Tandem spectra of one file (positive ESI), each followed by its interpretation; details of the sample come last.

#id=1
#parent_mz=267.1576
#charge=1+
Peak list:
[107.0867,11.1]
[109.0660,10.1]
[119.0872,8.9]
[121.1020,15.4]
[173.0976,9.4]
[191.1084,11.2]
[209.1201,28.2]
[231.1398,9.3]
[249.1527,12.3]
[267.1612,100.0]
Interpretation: Not annotated. Observed at 200 s.

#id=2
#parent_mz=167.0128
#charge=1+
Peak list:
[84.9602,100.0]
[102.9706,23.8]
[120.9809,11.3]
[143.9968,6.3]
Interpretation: Reads as inorganic or metal-containing ion. Observed at 201 s.

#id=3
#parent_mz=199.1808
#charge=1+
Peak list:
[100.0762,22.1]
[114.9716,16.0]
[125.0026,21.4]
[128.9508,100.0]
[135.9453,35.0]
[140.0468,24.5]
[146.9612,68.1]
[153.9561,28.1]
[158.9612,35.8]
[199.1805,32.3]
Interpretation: Low-mass fragments fit 100.0762 C5H10NO+. Observed at 201 s.

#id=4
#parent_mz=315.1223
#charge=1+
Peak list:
[105.0338,19.4] = C7H5O+
[149.0596,100.0] = C9H9O2+
[150.0650,12.1]
Interpretation: [M+H]+ of C18H18O5; probably Diethylene glycol dibenzoate, O=C(OCCOCCOC(=O)c1ccccc1)c1ccccc1 or a near isomer. Observed at 210 s.
Candidates for C18H18O5 [M+H]+, with the chance of each: Diethylene glycol dibenzoate, O=C(OCCOCCOC(=O)c1ccccc1)c1ccccc1 0.42; none of these 0.58

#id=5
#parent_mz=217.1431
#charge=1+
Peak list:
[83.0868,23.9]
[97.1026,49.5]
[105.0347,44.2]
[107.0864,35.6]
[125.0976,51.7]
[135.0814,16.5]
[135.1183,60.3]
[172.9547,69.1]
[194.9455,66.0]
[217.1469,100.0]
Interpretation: The ion is C11H21O4+. This scan alone may not settle the call. Observed at 213 s.

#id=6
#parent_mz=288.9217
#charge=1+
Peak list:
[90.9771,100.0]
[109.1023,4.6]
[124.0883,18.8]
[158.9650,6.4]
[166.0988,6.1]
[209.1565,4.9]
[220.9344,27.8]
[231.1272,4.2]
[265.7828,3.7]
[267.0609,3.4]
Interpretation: Reads as inorganic or metal-containing ion. Observed at 215 s.

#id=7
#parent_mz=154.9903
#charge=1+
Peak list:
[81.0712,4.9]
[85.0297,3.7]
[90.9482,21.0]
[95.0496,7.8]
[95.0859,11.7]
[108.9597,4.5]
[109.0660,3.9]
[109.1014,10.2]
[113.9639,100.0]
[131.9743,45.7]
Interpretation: Reads as iron adduct ion (FeC4H7N2O+). Observed at 218 s.

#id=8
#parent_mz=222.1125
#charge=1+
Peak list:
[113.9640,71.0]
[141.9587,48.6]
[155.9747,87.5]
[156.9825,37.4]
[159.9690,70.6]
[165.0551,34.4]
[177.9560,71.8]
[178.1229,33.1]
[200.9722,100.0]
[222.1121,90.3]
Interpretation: The ion is C12H16NO3+. This scan alone may not settle the call. Much of the strong signal is not assigned to this ion. Observed at 220 s.

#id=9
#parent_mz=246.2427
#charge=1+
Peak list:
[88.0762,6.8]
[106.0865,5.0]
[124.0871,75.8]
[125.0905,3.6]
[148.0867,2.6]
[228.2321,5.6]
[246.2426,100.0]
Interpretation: The ion is C14H32NO2+. Observed at 222 s.

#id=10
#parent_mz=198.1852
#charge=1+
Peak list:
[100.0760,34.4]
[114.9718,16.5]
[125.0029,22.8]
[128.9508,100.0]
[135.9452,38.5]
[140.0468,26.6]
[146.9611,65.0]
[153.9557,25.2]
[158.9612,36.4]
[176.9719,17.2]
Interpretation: The ion is C12H24NO+. This scan alone may not settle the call. Much of the strong signal is not assigned to this ion. Observed at 225 s.

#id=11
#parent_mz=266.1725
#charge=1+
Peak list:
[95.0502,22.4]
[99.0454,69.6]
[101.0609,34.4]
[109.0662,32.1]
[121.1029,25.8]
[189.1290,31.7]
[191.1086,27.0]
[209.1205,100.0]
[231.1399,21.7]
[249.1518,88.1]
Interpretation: Not annotated. Observed at 227 s.

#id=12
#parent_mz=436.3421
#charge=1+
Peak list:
[140.0695,3.7]
[149.0232,100.0] = C8H5O3+
[150.0278,10.9]
[167.0358,15.3]
[180.7805,3.4]
[225.8462,3.2]
[226.0164,3.1]
[343.2549,3.3]
Interpretation: C26H46NO4+; most likely C26H42O4 as [M+NH4]+. No structure assigned. This scan alone may not settle the call. Observed at 230 s.
Candidates for C26H42O4 [M+NH4]+, with the chance of each: Dinonyl phthalate, CCCCCCCCCOC(=O)c1ccccc1C(=O)OCCCCCCCCC 0.10; Octyl decyl phthalate, CCCCCCCCCCOC(=O)c1ccccc1C(=O)OCCCCCCCC 0.05; 1-O-heptyl 2-O-undecyl benzene-1,2-dicarboxylate, CCCCCCCCCCCOC(=O)c1ccccc1C(=O)OCCCCCCC 0.03; bis(2-ethylheptyl) benzene-1,2-dicarboxylate, CCCCCC(CC)COC(=O)c1ccccc1C(=O)OCC(CC)CCCCC 0.03; none of these 0.79

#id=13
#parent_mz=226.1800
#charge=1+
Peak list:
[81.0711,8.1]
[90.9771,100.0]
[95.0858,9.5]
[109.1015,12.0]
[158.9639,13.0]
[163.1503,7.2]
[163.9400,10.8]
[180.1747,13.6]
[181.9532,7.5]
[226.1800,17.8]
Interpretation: The ion is C13H24NO2+. This scan alone may not settle the call. Much of the strong signal is not assigned to this ion. Observed at 230 s.

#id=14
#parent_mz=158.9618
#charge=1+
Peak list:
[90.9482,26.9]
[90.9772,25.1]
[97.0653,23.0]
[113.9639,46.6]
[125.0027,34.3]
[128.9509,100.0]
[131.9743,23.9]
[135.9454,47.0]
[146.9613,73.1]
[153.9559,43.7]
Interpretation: Reads as inorganic or metal-containing ion. Observed at 230 s.

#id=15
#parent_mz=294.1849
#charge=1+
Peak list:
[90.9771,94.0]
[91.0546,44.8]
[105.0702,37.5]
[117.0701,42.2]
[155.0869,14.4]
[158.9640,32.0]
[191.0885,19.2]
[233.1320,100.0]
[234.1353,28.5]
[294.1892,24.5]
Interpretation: Low-mass fragments fit 117.0701 C9H9+, 105.0702 C8H9+, 91.0546 C7H7+. Possible markers: 91.0546 (benzyl or tropylium). Observed at 235 s.

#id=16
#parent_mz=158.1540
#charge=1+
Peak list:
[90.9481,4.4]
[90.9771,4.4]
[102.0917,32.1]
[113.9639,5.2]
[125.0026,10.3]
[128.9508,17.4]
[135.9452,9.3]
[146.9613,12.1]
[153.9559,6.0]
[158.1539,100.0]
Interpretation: Ion formula probably C9H20NO+. Observed at 238 s.

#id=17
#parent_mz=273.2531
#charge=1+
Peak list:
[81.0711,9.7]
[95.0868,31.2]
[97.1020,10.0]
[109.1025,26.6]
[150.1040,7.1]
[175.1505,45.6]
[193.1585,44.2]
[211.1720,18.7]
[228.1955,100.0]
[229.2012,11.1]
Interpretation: The ion is C15H33N2O2+. This scan alone may not settle the call. Observed at 243 s.

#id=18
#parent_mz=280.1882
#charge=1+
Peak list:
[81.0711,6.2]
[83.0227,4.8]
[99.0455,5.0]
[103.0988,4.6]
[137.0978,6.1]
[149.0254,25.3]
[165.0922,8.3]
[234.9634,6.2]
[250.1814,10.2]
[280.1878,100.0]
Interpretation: Ion formula probably C14H27NNaO3+. Observed at 243 s.

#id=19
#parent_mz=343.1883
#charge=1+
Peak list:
[98.9855,12.6]
[101.0970,5.1] = C6H13O+
[105.0338,65.5] = C7H5O+
[106.0380,5.5]
[125.0005,4.2] = C2H6O4P+
[143.0115,5.7] = C2H8O5P+
[163.0752,100.0] = C10H11O2+
[164.0810,14.6]
[243.1015,6.6]
[343.1912,3.6] = precursor
Interpretation: Ion formula probably C14H32O7P+. This scan alone may not settle the call. Observed at 247 s.
Candidates for C14H31O7P [M+H]+, with the chance of each: bis(2-butoxyethyl) 2-hydroxyethyl phosphate, CCCCOCCOP(=O)(OCCO)OCCOCCCC 0.30; 2-butoxyethyl bis(2-ethoxyethyl) phosphate, CCCCOCCOP(=O)(OCCOCC)OCCOCC 0.03; none of these 0.67

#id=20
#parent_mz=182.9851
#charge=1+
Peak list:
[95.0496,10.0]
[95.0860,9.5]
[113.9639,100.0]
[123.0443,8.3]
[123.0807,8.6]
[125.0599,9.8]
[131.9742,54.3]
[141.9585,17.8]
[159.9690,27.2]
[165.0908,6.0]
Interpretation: Reads as iron adduct ion (FeC5H7N2O2+). This scan alone may not settle the call. Observed at 250 s.

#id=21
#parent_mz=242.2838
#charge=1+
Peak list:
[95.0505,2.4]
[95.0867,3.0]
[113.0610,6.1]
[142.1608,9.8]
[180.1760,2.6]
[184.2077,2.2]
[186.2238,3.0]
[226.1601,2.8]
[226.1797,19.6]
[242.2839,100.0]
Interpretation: Ion formula probably C16H36N+. This scan alone may not settle the call. Observed at 252 s.

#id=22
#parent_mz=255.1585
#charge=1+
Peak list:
[109.1013,15.8] = C8H13+
[139.0768,11.3]
[140.0681,37.5]
[149.1326,13.6] = C11H17+
[151.1500,9.3]
[167.1449,8.7]
[195.1379,100.0] = C12H19O2+ (C2H4O2 lost)
[196.1413,17.5]
[232.9313,9.1]
[255.1587,13.4] = precursor
Interpretation: C14H23O4+; most likely C14H22O4 as [M+H]+. No structure assigned. Observed at 254 s.

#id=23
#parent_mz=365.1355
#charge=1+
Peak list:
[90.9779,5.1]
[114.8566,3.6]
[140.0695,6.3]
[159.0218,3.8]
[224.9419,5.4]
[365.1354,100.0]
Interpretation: Ion formula probably C20H22NaO5+. Another ion of the same compound would help confirm this. Observed at 255 s.

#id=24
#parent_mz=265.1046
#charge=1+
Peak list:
[95.0867,8.8] = C7H11+
[99.0449,20.9] = C5H7O2+
[101.0609,7.5] = C5H9O2+
[107.0865,10.4] = C8H11+
[127.0766,8.3] = C7H11O2+
[128.9544,9.4]
[135.0814,7.2] = C9H11O+
[209.1190,13.3]
[249.1504,11.1]
[265.1042,100.0] = precursor
Interpretation: Ion formula probably C12H18NaO5+. This scan alone may not settle the call. Observed at 255 s.

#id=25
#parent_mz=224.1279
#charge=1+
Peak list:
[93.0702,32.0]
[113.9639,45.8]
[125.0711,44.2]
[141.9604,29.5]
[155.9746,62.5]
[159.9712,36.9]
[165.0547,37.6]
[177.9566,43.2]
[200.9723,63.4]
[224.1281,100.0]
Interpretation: Ion formula probably C12H18NO3+. Another ion of the same compound would help confirm this. Much of the strong signal is not assigned to this ion. Observed at 256 s.

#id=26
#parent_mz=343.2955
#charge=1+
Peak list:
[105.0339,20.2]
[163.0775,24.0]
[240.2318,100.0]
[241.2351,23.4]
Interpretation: The ion is C19H39N2O3+. Observed at 257 s.

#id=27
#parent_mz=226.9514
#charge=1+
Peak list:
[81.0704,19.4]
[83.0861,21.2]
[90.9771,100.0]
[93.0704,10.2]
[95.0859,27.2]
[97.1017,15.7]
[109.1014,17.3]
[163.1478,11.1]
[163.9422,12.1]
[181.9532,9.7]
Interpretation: Reads as salt cluster ion (C3HO4F3Na3+). Observed at 259 s.

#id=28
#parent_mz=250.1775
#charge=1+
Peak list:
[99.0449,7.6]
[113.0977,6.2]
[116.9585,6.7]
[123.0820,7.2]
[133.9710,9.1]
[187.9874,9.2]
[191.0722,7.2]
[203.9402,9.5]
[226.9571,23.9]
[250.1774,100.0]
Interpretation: The ion is C13H25NNaO2+. Another ion of the same compound would help confirm this. Observed at 260 s.

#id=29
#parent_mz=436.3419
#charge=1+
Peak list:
[110.8856,4.1]
[127.1019,3.4]
[133.9095,3.1]
[149.0232,100.0] = C8H5O3+
[150.0281,10.7]
[167.0363,15.5]
[168.0383,4.2]
[377.1789,3.5]
[401.4516,3.8]
[403.9887,3.8]
Interpretation: The ion is C26H46NO4+. Class: Benzene and substituted derivatives. This scan alone may not settle the call. Observed at 262 s.
Candidates for C26H42O4 [M+NH4]+, with the chance of each: Dinonyl phthalate, CCCCCCCCCOC(=O)c1ccccc1C(=O)OCCCCCCCCC 0.10; 2-octadecoxycarbonylbenzoic acid, CCCCCCCCCCCCCCCCCCOC(=O)c1ccccc1C(=O)O 0.06; bis(2-ethylheptyl) benzene-1,2-dicarboxylate, CCCCCC(CC)COC(=O)c1ccccc1C(=O)OCC(CC)CCCCC 0.05; Octyl decyl phthalate, CCCCCCCCCCOC(=O)c1ccccc1C(=O)OCCCCCCCC 0.04; 2-(16-methylheptadecan-7-yloxycarbonyl)benzoic acid, CCCCCCC(CCCCCCCCC(C)C)OC(=O)c1ccccc1C(=O)O 0.04; none of these 0.71

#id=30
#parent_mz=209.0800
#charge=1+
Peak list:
[84.9602,42.5]
[99.0445,21.0] = C5H7O2+
[105.0339,47.2] = C7H5O+
[123.0817,16.4] = C8H11O+ (C3H2O3 lost)
[143.9984,17.7]
[149.0597,100.0] = C9H9O2+ (C2H4O2 lost)
[150.0652,23.2]
[168.0789,27.2] = C9H12O3+•
[177.0546,22.0] = C10H9O3+ (CH4O lost)
[192.1013,24.2]
Interpretation: C11H13O4+; most likely C11H12O4 as [M+H]+. No structure assigned. Observed at 263 s.
Candidates for C11H12O4 [M+H]+, with the chance of each: methyl 2-methoxy-3-oxo-3-phenylpropanoate, COC(=O)C(OC)C(=O)c1ccccc1 0.07; 3,3-dimethoxy-1-phenylpropane-1,2-dione, COC(OC)C(=O)C(=O)c1ccccc1 0.04; none of these 0.89

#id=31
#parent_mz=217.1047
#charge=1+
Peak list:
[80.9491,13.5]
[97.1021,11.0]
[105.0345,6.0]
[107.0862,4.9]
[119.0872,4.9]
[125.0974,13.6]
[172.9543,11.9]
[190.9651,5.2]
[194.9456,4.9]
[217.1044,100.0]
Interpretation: Reads as inorganic or metal-containing ion. This scan alone may not settle the call. Observed at 265 s.

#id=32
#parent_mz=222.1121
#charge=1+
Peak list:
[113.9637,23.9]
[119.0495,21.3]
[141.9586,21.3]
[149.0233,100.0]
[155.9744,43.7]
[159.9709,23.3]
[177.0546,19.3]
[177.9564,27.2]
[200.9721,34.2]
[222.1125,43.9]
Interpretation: The ion is C12H16NO3+. This scan alone may not settle the call. Observed at 267 s.

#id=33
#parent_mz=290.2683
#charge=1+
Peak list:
[88.0771,6.0]
[90.9779,1.7]
[93.0710,1.9] = C7H9+
[118.0868,2.2] = C5H12NO2+
[122.0824,6.1] = C4H12NO3+
[163.1138,1.6]
[242.2475,35.6] = C15H32NO+ (CH4O2 lost)
[243.2549,5.1]
[267.0598,2.2]
[290.2685,100.0] = precursor
Interpretation: Ion formula probably C16H36NO3+. This scan alone may not settle the call. Observed at 267 s.

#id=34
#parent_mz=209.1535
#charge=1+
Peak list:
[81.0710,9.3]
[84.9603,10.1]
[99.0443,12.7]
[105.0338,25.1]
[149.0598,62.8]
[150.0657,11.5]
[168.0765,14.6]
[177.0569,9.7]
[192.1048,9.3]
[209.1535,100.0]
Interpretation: The ion is C13H21O2+. Observed at 270 s.

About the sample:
Mass spectrometer: Orbitrap (Q-Exactive)
Study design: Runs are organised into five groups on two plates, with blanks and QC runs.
Sample metadata: run type: blank
